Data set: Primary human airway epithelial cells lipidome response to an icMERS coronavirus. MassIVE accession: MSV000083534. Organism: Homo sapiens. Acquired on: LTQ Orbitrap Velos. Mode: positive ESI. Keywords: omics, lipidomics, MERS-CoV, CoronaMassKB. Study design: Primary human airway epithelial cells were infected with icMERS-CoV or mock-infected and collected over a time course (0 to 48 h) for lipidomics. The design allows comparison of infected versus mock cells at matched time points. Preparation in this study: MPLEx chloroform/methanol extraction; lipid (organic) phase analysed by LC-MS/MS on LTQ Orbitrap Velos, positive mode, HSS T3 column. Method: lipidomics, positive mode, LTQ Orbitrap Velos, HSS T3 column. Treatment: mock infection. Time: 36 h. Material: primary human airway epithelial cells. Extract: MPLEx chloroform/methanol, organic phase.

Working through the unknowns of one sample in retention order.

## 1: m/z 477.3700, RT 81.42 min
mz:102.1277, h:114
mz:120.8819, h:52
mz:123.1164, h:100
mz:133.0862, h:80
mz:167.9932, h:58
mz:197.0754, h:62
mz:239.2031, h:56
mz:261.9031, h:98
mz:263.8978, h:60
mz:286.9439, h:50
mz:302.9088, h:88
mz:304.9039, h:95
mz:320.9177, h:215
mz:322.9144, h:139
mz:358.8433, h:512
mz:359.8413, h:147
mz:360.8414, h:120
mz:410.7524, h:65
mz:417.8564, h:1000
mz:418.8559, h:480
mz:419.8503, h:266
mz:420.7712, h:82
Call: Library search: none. Formula: undetermined. Low-mass fragments fit 133.0862 C6H13O3+, 123.1164 C9H15+, 102.1277 C6H16N+.

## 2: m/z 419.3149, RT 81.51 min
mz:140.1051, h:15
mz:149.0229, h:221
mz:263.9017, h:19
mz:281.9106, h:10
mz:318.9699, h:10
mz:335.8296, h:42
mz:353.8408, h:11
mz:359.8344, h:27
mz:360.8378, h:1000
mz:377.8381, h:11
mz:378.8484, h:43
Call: Ion C26H43O4+, likely [M+H]+ of C26H42O4; structure open. Some main peaks are unassigned, so the spectrum may be mixed.

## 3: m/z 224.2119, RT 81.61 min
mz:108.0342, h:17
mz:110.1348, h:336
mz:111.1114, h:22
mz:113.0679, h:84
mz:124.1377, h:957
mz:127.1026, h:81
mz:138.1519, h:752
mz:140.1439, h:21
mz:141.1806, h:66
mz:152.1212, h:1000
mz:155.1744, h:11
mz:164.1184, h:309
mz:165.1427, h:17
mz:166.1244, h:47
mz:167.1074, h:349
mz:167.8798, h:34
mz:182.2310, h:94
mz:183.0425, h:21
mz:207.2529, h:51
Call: Composition C13H26N3+; not identified further. A better scan would help confirm this. Some main peaks are unassigned, so the spectrum may be mixed.

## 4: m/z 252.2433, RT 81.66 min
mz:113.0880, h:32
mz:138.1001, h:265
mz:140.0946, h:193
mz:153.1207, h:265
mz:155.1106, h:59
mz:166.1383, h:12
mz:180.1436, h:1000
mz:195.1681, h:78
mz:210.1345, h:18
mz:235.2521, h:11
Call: Composition C15H30N3+; not identified further. A better scan would help confirm this. Some main peaks are unassigned, so the spectrum may be mixed.

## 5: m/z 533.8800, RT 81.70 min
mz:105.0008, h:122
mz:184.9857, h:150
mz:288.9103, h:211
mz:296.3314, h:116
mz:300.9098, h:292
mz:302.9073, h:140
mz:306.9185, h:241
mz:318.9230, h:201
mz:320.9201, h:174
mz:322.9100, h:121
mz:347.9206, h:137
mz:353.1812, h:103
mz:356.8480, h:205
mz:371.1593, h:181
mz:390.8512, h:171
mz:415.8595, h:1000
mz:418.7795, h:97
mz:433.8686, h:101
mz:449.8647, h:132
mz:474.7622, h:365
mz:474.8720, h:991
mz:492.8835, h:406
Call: Reads as inorganic or metal-containing ion. Estimated probability 0.65.

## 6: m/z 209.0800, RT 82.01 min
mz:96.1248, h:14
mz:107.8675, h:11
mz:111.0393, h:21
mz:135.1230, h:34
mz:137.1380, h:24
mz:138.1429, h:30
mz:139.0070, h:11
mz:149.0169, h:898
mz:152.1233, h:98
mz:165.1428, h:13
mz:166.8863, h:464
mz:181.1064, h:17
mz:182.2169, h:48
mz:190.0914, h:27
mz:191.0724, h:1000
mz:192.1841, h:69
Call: Tentative composition C11H13O4+. A better scan would help confirm this. Some main peaks are unassigned, so the spectrum may be mixed.

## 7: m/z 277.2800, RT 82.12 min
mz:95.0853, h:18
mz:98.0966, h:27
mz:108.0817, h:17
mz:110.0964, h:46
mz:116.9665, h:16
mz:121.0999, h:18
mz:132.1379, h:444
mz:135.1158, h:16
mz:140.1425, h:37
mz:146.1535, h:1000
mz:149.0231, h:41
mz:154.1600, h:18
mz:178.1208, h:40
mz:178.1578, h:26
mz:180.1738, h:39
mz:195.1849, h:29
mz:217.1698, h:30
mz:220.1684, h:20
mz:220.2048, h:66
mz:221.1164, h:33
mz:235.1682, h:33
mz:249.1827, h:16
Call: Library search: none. Formula: undetermined.

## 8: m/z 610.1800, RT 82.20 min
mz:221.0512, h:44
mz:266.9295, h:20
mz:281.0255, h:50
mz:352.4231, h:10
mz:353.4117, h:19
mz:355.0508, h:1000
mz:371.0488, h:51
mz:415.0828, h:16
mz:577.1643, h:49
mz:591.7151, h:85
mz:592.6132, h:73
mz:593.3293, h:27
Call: Reads as siloxane background ion. A better scan would help confirm this. Estimated probability 0.93.

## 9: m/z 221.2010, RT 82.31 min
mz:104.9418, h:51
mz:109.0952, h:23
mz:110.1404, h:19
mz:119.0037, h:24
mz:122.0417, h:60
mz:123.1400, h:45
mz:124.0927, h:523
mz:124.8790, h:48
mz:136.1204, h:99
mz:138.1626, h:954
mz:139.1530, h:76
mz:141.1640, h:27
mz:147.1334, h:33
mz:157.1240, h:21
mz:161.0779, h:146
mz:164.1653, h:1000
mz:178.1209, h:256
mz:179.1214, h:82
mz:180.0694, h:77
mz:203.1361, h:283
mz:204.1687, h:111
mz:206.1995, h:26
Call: Tentative composition C14H25N2+. Another ion of the same compound would help confirm this. Some main peaks are unassigned, so the spectrum may be mixed.

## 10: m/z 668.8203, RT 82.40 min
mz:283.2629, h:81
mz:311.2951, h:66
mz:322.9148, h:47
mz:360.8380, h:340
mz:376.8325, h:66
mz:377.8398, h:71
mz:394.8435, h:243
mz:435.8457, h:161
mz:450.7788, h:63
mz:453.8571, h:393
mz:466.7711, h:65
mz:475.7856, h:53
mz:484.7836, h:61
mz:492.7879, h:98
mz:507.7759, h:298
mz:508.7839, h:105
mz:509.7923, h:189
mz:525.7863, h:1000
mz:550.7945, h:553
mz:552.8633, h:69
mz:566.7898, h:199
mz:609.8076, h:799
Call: Reads as inorganic or metal-containing ion. Estimated probability 0.80.

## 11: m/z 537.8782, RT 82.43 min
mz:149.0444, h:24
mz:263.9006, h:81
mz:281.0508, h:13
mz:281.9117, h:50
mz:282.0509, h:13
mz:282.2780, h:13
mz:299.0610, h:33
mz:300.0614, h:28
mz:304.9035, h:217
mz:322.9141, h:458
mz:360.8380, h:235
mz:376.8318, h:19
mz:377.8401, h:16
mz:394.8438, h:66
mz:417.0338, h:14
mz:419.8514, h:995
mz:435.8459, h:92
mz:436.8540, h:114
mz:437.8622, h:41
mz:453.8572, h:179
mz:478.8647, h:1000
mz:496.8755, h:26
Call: Reads as inorganic or metal-containing ion. Estimated probability 0.80.

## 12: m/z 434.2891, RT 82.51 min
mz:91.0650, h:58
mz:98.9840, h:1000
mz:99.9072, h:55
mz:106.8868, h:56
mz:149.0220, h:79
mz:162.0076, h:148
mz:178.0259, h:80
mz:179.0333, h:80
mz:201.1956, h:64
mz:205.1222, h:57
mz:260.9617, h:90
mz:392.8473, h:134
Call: Tentative composition C25H40NO5+. A better scan would help confirm this. Some main peaks are unassigned, so the spectrum may be mixed.

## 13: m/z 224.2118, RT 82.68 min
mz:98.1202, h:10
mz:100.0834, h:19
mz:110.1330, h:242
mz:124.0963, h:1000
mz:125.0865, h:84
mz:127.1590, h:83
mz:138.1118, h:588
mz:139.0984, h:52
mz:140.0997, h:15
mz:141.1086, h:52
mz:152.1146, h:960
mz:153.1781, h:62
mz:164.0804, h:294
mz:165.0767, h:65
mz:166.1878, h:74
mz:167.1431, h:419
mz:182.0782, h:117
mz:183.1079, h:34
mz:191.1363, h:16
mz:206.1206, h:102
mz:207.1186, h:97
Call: Composition C13H26N3+; not identified further. A better scan would help confirm this. Some main peaks are unassigned, so the spectrum may be mixed.

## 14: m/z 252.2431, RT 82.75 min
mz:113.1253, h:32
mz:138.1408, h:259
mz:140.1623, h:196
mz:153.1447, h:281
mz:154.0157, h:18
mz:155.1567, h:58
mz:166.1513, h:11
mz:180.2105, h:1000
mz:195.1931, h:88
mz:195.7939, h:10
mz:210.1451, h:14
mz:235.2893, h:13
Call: Composition C15H30N3+; not identified further. A better scan would help confirm this. Some main peaks are unassigned, so the spectrum may be mixed.

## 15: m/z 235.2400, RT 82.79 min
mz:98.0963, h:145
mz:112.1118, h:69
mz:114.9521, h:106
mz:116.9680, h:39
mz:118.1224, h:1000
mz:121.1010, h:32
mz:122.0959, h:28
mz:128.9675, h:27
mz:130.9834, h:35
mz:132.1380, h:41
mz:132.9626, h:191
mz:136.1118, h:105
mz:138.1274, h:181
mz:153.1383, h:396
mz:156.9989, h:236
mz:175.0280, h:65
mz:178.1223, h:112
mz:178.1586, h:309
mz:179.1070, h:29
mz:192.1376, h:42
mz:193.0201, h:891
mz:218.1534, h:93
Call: Possibly a dimer of the ion at 118.1224. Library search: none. Formula: undetermined.

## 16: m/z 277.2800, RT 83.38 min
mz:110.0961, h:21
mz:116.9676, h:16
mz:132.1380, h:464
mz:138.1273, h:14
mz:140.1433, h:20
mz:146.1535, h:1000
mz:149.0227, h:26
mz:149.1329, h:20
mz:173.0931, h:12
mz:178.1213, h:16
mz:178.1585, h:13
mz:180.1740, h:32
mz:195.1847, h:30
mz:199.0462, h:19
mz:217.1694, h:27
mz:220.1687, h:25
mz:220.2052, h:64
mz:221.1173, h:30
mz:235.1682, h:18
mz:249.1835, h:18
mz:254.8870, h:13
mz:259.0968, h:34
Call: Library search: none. Formula: undetermined.

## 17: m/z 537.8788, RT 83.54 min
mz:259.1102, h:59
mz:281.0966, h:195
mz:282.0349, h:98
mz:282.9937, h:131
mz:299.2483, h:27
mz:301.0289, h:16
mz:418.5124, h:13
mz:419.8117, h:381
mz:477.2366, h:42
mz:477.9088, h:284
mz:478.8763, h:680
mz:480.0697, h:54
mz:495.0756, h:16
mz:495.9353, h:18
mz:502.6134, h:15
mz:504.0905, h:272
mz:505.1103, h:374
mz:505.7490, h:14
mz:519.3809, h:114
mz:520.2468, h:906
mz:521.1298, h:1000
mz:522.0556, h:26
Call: Reads as inorganic or metal-containing ion. A better scan would help confirm this. Estimated probability 0.78.

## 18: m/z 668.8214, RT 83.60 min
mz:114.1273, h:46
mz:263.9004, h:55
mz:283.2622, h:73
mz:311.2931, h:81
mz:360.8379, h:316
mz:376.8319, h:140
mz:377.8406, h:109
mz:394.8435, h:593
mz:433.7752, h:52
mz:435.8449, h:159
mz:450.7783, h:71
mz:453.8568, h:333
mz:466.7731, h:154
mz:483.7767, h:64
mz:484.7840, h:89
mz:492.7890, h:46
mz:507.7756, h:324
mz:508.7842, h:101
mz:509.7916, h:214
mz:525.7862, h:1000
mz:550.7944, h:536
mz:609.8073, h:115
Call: Reads as inorganic or metal-containing ion. Estimated probability 0.80.

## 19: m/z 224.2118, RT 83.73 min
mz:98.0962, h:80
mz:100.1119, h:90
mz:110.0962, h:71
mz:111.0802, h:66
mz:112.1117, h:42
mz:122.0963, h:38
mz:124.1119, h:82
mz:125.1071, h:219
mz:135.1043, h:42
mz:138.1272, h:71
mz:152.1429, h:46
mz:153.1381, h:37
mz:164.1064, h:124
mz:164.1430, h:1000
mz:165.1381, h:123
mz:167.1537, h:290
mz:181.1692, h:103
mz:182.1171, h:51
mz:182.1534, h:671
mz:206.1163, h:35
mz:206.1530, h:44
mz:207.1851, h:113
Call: Ion C13H26N3+, likely [M+H]+ of C13H25N3; structure open. Estimated probability 0.87.
Chance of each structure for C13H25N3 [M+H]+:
CC(C)C1N2CC3(C)CN1CC(C)(C2)C3N 0.11
something else 0.89
Assigned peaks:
98.0962 C6H12N+
100.1119 C6H14N+
110.0962 C7H12N+
112.1117 C7H14N+
124.1119 C8H14N+
125.1071 C7H13N2+ (C6H13N lost)
138.1272 C9H16N+ (C4H10N2 lost)
152.1429 C10H18N+ (C3H8N2 lost)
164.1430 C11H18N+ (C2H8N2 lost)
165.1381 C10H17N2+ (C3H9N lost)
167.1537 C10H19N2+ (C3H7N lost)
181.1692 C11H21N2+ (C2H5N lost)
207.1851 C13H23N2+ (NH3 lost)

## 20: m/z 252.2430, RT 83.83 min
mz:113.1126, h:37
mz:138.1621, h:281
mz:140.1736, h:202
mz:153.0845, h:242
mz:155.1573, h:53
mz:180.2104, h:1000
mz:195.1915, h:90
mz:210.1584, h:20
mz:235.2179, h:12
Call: Composition C15H30N3+; not identified further. A better scan would help confirm this. Some main peaks are unassigned, so the spectrum may be mixed.

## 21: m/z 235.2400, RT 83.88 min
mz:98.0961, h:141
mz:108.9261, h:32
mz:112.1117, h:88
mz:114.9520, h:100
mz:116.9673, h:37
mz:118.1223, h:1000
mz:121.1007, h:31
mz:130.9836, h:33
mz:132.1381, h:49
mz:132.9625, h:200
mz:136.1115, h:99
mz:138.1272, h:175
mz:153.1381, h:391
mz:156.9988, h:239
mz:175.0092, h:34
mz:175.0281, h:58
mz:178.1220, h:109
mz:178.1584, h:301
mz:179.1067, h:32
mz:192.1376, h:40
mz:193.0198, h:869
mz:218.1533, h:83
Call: Possibly a dimer of the ion at 118.1223. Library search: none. Formula: undetermined.

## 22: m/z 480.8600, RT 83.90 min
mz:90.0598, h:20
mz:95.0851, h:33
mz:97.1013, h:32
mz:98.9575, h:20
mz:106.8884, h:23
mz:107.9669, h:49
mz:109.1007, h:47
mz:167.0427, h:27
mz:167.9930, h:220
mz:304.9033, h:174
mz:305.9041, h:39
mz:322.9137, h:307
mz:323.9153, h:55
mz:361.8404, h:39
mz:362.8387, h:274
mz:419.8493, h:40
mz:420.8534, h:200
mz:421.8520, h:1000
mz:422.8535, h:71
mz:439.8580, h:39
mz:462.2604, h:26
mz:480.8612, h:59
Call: Reads as inorganic or metal-containing ion. Estimated probability 0.80.
